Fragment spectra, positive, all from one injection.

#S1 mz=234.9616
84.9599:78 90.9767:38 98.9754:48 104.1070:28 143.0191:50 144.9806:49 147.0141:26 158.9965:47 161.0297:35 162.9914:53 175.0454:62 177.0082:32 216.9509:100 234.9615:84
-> Precursor loses H2O to 216.9509. RT = 15 s

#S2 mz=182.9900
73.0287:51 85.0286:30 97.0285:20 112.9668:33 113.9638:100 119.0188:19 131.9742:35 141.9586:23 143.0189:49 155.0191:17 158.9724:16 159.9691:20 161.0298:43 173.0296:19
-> Likely inorganic or metal-containing ion. This scan alone may not settle the call. (p = 0.78). RT = 15 s

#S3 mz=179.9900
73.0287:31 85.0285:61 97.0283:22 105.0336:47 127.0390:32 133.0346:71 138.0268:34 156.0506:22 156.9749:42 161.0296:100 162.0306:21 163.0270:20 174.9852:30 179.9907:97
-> Unassigned. RT = 15 s

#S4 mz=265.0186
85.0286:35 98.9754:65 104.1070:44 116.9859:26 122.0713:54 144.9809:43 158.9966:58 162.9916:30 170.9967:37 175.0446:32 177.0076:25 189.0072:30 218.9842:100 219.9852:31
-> By mass alone: 85.0286 C4H5O2+. RT = 16 s

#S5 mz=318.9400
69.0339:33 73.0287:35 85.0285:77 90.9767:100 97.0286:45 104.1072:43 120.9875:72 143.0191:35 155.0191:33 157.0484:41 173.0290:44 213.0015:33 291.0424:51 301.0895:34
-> Likely inorganic or metal-containing ion. This scan alone may not settle the call. (p = 0.74). RT = 16 s

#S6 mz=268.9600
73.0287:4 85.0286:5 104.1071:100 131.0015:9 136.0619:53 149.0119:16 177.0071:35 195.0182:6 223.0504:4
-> By mass alone: 85.0286 C4H5O2+. RT = 16 s

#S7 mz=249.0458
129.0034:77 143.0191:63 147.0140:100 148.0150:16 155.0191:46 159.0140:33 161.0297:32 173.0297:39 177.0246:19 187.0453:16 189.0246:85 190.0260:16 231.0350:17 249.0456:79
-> Precursor loses H2O to 231.0350, C2H4O2 to 189.0246. RT = 17 s

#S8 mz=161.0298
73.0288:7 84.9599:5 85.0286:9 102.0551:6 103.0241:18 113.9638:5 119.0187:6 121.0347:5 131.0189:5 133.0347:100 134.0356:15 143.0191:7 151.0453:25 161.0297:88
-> Likely magnesium adduct ion: MgC4H9O5+. (p = 0.94). RT = 17 s

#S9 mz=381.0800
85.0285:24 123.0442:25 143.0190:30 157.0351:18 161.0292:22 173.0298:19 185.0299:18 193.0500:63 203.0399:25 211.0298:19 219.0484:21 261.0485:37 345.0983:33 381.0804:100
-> Tentative composition C15H18NaO10+. This scan alone may not settle the call. (p = 0.77). RT = 18 s

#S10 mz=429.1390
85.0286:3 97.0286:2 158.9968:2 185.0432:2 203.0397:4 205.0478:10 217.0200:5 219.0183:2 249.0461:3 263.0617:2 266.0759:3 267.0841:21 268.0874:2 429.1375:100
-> Assigned ions: 267.0841 C11H16NaO6+, 249.0461 C5H13O11+, 217.0200 C4H9O10+, 205.0478 C9H10NaO4+, 203.0397 C4H11O9+, 85.0286 C4H5O2+. Tentatively COc1cc(C(O)C(O)CO)cc(OC)c1OC1OC(CO)C(O)C(O)C1O or a related isomer (C17H26O11, [M+Na]+). (p = 0.61). RT = 18 s.
Chance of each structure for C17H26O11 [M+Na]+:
  COc1cc(C(O)C(O)CO)cc(OC)c1OC1OC(CO)C(O)C(O)C1O: 61%
  something else: 39%

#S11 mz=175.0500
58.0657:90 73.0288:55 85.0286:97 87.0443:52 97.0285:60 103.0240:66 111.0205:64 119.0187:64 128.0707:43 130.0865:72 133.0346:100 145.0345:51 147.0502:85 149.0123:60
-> By mass alone: 85.0286 C4H5O2+, 73.0288 C3H5O2+. RT = 18 s

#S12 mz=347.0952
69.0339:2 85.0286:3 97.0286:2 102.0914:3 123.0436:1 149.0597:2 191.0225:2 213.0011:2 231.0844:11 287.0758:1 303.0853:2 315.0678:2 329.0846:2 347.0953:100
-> Tentative composition C12H20NaO10+. (p = 0.70). RT = 19 s

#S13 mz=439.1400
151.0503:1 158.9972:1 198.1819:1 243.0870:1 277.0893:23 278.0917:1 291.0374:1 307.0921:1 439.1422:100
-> Likely formula C15H28O13 ([M+Na]+, ion C15H28NaO13+). This scan alone may not settle the call. (p = 0.71). RT = 19 s

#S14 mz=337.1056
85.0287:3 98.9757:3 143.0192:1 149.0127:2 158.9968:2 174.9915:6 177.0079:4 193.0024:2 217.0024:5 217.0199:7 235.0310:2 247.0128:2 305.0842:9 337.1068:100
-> Tentative composition C18H18NaO5+. This scan alone may not settle the call. RT = 19 s

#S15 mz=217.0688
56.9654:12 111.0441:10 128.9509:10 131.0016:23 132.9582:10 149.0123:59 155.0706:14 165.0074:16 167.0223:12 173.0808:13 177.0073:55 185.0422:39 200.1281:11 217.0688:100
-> The ion is C7H14NaO6+. This scan alone may not settle the call. Some main peaks are unassigned, so the spectrum may be mixed. RT = 19 s

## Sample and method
Organism or sample type: Homo sapiens
MS platform: Q Exactive
Study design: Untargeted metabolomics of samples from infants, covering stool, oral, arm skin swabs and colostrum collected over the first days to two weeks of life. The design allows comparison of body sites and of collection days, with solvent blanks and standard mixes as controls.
Time: day 2
Method: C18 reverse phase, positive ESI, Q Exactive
Extract: ethanol-water (9:1)
Material: arm skin swab
Keywords: SEED, untargeted metabolomics, fecal
Accession: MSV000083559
